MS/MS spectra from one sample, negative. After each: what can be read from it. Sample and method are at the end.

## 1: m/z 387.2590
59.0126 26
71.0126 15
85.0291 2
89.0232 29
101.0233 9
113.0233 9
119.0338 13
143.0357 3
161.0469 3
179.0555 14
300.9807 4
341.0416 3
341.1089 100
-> Not annotated. The spectrum may be mixed. It comes off at 1.5 min. Energy setting: 40.

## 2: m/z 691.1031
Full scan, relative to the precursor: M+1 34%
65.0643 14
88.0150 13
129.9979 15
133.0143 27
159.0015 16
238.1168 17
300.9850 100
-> No confident match or formula. It comes off at 1.7 min. Energy setting: 40.

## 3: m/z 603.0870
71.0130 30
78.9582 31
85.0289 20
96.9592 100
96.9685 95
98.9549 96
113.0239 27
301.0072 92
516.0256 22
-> Not annotated. The spectrum may be mixed. It comes off at 1.7 min. Energy setting: 40.

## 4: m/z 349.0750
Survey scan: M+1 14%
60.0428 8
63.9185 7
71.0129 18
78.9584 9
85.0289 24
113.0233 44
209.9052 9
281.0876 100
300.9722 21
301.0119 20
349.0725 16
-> The ion is C11H18NaO11-. Another ion of the same compound would help confirm this. It comes off at 1.7 min. Energy setting: 40.

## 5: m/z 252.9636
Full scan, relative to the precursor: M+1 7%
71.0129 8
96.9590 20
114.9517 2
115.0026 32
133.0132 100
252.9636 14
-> Unknown. It comes off at 1.8 min. Energy setting: 40.

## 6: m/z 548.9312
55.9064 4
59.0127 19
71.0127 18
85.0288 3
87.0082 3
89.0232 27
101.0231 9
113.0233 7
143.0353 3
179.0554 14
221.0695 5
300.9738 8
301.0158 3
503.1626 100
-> No annotation. The spectrum may be mixed. It comes off at 1.8 min. Energy setting: 40.

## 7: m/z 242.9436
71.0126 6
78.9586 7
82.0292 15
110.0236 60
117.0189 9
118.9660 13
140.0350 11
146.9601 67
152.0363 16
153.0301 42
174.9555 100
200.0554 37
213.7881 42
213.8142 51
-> Not annotated. The spectrum may be mixed. It comes off at 1.9 min. Energy setting: 40.

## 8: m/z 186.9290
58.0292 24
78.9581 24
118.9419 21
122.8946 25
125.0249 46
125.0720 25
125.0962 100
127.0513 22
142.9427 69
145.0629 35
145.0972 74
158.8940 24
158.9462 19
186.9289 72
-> Not annotated. The spectrum may be mixed. It comes off at 1.9 min. Energy setting: 40.

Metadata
Source: Triticum aestivum
Instrument: Thermo Q Exactive HF-X Orbitrap
Study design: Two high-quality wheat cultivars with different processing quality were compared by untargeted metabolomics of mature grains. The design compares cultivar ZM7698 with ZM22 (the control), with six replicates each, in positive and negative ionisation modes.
Sample: extract: 80% methanol; material: grain; strain: Zhengmai 7698; method: negative polarity, C18; cultivar: ZM7698
Study: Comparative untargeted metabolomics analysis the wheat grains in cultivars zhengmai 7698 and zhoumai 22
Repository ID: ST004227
